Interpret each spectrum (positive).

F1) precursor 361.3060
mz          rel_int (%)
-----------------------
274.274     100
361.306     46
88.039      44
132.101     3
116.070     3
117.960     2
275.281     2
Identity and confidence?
Tentative composition C19H41N2O4+. Estimated probability 0.71. Observed at 4.6 min. Collision energy 30.
Peak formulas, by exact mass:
88.039 = C3H6NO2+
274.274 = C16H36NO2+ loss of C3H5NO2
361.306 = precursor

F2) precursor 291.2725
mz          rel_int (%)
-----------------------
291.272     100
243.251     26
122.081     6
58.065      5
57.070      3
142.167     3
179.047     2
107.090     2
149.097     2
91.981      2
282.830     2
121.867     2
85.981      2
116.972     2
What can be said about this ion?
Composition C16H36NO3+; not identified further. The selected precursor is its M+1 isotope peak. Observed at 4.7 min. Collision energy 30.

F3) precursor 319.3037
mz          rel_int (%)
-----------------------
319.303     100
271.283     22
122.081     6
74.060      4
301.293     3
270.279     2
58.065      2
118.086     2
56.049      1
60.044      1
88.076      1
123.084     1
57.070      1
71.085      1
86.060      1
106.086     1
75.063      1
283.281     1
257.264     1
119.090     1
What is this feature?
Neutral losses: H2O to 301.293. Low-mass fragments fit 118.086 C5H12NO2+, 88.076 C4H10NO+, 74.060 C3H8NO+, 71.085 C5H11+, 60.044 C2H6NO+, 58.065 C3H8N+, 57.070 C4H9+, 56.049 C3H6N+. Formula: undetermined. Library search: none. Observed at 5.0 min. Collision energy 30.

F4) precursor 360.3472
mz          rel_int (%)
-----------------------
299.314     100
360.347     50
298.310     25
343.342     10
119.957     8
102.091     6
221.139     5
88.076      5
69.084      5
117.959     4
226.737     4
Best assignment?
Composition C21H46NO3+; not identified further. This scan alone may not settle the call. Some main peaks are unassigned, so the spectrum may be mixed. Observed at 5.1 min. Collision energy 30.

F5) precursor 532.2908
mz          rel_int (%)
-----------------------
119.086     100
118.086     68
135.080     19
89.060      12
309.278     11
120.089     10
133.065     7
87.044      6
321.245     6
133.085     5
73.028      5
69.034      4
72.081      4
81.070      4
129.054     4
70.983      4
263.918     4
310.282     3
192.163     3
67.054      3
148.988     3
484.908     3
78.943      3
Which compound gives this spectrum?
Ranked ion formulas (unconfirmed): C29H42NO8+ (83% of fragment height). If C29H42NO8+: peaks explained: 309.278 C20H37O2+, 135.080 C9H11O+, 133.065 C9H9O+, 119.086 C9H11+, 87.044 C4H7O2+, 73.028 C3H5O2+, 69.034 C4H5O+. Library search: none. Observed at 5.2 min. Collision energy 30.

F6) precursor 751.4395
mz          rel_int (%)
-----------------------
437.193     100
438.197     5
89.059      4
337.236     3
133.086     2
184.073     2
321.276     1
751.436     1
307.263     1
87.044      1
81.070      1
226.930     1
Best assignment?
Formula: undetermined. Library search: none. Observed at 5.3 min. Collision energy 30.

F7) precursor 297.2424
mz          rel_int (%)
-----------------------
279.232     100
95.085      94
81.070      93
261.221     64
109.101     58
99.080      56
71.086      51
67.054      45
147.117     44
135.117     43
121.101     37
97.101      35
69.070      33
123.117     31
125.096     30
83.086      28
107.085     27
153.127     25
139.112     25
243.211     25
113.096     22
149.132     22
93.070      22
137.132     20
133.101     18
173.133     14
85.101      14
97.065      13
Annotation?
Tentatively the lipid FA 18:1;O2 (C18H34O4, [M+H-H2O]+). Estimated probability 0.54. Observed at 5.3 min. Collision energy 30.
Peak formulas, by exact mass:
67.054 = C5H7+
69.070 = C5H9+
71.086 = C5H11+
81.070 = C6H9+
83.086 = C6H11+
85.101 = C6H13+
93.070 = C7H9+
95.085 = C7H11+
97.065 = C6H9O+
97.101 = C7H13+
99.080 = C6H11O+
107.085 = C8H11+
109.101 = C8H13+
113.096 = C7H13O+
121.101 = C9H13+
123.117 = C9H15+
125.096 = C8H13O+
133.101 = C10H13+
135.117 = C10H15+
137.132 = C10H17+
139.112 = C9H15O+
147.117 = C11H15+
149.132 = C11H17+
153.127 = C10H17O+
243.211 = C18H27+ loss of 3 H2O
261.221 = C18H29O+ loss of 2 H2O
279.232 = C18H31O2+ loss of H2O

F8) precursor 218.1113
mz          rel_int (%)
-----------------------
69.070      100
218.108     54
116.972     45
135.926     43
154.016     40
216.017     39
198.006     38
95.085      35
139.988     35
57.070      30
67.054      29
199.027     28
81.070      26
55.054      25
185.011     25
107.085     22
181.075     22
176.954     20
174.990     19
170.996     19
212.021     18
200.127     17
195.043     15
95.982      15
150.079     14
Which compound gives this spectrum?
Formula: undetermined. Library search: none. Observed at 5.3 min. Collision energy 30.

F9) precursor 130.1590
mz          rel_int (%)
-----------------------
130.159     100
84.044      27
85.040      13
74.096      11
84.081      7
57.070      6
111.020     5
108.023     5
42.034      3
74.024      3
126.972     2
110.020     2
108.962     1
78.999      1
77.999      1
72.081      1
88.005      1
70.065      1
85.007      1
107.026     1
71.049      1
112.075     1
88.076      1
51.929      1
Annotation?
Tentative composition C8H20N+. The spectrum may be mixed. Observed at 5.9 min. Collision energy 30.

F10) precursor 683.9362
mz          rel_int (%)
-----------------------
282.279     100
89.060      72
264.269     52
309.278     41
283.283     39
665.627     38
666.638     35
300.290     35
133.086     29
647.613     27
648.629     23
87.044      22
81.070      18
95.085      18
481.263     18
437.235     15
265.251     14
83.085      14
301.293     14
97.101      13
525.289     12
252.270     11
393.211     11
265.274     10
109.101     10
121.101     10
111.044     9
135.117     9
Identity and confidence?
Low-mass fragments fit 135.117 C10H15+, 133.086 C6H13O3+, 121.101 C9H13+, 111.044 C6H7O2+, 109.101 C8H13+, 97.101 C7H13+, 95.085 C7H11+, 89.060 C4H9O2+, 87.044 C4H7O2+, 83.085 C6H11+, 81.070 C6H9+. Possible markers: 133.086 (polyethylene glycol unit), 89.060 (polyethylene glycol unit). Formula: undetermined. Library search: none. The spectrum may be mixed. Observed at 6.0 min. Collision energy 30.

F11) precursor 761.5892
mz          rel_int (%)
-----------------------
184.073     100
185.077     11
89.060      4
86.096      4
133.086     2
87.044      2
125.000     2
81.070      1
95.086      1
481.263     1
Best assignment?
Probably PC 34:1, C42H82NO8P, as [M+H]+. The selected precursor is its M+1 isotope peak. Estimated probability 0.87. The spectrum may be mixed. Observed at 6.1 min. Collision energy 30.

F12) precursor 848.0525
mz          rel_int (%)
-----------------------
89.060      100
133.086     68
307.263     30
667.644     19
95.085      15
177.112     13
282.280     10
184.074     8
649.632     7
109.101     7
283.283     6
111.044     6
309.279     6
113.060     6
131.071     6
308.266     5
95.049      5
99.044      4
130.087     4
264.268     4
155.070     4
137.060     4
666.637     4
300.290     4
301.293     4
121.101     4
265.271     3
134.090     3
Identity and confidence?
Low-mass fragments fit 133.086 C6H13O3+, 131.071 C6H11O3+, 113.060 C6H9O2+, 111.044 C6H7O2+, 109.101 C8H13+, 95.085 C7H11+, 95.049 C6H7O+, 89.060 C4H9O2+. Possible markers: 133.086 (polyethylene glycol unit), 89.060 (polyethylene glycol unit). Formula: undetermined. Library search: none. The spectrum may be mixed. Observed at 6.2 min. Collision energy 30.

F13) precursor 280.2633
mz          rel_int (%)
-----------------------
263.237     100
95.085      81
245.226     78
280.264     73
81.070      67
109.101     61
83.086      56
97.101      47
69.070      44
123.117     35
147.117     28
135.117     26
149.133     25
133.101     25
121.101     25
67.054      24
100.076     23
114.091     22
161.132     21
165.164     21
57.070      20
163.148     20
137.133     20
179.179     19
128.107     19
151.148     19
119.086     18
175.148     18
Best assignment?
Tentatively the lipid FA 18:2 amide (C18H33NO, [M+H]+). Estimated probability 0.54. Observed at 6.4 min. Collision energy 30.
Peak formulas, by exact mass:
57.070 = C4H9+
67.054 = C5H7+
69.070 = C5H9+
81.070 = C6H9+
83.086 = C6H11+
95.085 = C7H11+
97.101 = C7H13+
100.076 = C5H10NO+
109.101 = C8H13+
114.091 = C6H12NO+
119.086 = C9H11+
121.101 = C9H13+
123.117 = C9H15+
128.107 = C7H14NO+
133.101 = C10H13+
135.117 = C10H15+
137.133 = C10H17+
147.117 = C11H15+
149.133 = C11H17+
151.148 = C11H19+
163.148 = C12H19+
165.164 = C12H21+
179.179 = C13H23+
245.226 = C18H29+ loss of H2O + NH3
263.237 = C18H31O+ loss of NH3
280.264 = precursor

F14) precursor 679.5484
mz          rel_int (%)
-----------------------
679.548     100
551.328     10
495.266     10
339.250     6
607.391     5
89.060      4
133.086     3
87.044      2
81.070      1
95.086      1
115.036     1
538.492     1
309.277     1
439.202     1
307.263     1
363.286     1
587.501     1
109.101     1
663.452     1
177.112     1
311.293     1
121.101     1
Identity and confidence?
Low-mass fragments fit 133.086 C6H13O3+, 121.101 C9H13+, 109.101 C8H13+, 95.086 C7H11+, 89.060 C4H9O2+, 87.044 C4H7O2+, 81.070 C6H9+. Possible markers: 133.086 (polyethylene glycol unit), 89.060 (polyethylene glycol unit). Formula: undetermined. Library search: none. Observed at 6.6 min. Collision energy 30.

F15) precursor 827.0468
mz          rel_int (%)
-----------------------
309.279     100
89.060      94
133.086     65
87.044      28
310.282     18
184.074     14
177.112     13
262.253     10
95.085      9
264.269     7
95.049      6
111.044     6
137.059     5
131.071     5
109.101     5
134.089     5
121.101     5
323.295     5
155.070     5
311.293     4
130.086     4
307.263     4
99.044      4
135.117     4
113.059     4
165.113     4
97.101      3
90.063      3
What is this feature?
Low-mass fragments fit 133.086 C6H13O3+, 131.071 C6H11O3+, 111.044 C6H7O2+, 95.085 C7H11+, 95.049 C6H7O+, 89.060 C4H9O2+, 87.044 C4H7O2+. Possible markers: 133.086 (polyethylene glycol unit), 89.060 (polyethylene glycol unit). Formula: undetermined. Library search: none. The spectrum may be mixed. Observed at 6.6 min. Collision energy 30.

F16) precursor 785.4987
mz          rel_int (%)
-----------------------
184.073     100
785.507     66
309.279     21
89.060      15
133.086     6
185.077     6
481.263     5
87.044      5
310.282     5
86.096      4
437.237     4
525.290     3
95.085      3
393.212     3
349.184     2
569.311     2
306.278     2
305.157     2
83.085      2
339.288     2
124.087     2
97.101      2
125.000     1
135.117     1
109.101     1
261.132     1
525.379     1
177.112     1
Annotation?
Low-mass fragments fit 133.086 C6H13O3+, 89.060 C4H9O2+. Formula: undetermined. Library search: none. The spectrum may be mixed. Observed at 6.6 min. Collision energy 30.

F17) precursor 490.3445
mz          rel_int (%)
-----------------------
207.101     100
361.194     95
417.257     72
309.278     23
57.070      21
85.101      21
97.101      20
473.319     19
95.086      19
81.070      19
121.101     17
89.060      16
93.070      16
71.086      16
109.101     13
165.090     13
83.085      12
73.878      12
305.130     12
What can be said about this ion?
Tentative composition C29H49NO3P+. This ion alone may not settle the call. Observed at 6.7 min. Collision energy 30.

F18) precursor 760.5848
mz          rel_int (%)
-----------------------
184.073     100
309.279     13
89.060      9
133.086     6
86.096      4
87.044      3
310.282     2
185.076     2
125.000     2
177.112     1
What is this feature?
C42H83NO8P+; most likely C42H82NO8P as [M+H]+. No structure assigned. This scan alone may not settle the call. Estimated probability 0.87. The spectrum may be mixed. Observed at 6.8 min. Collision energy 30.
Peak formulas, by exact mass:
184.073 = C5H15NO4P+
309.279 = C20H37O2+

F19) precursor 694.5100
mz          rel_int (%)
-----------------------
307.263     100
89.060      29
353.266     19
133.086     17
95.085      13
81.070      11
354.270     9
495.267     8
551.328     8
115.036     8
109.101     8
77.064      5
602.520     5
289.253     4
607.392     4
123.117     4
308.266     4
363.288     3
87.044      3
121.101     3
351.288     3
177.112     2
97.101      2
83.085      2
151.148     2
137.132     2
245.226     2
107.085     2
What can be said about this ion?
C36H72NO11+; most likely C36H68O11 as [M+NH4]+. No structure assigned. This scan alone may not settle the call. Estimated probability 0.87. Observed at 7.2 min. Collision energy 30.
Candidates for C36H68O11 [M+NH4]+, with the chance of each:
CCCCCC=CCC=CCCCCCCCC(=O)OCCOCCOCCOCCOCCOCCOCCOCCOCCO (in silico), p=0.18
not listed, p=0.82
Peak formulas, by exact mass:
81.070 = C6H9+
89.060 = C4H9O2+
95.085 = C7H11+
109.101 = C8H13+
133.086 = C6H13O3+
289.253 = C20H33O+
307.263 = C20H35O2+

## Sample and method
Organism: Lacticaseibacillus casei
Mass spectrometer: Thermo Orbitrap Exploris 120
Medium: MRS
Method: positive ion mode, reversed phase
Material: bacterial cells
Treatment: hydrogen peroxide oxidative stress
Genotype: wild type
Dose: 1.5 mM
Time: 2 hours
Dataset: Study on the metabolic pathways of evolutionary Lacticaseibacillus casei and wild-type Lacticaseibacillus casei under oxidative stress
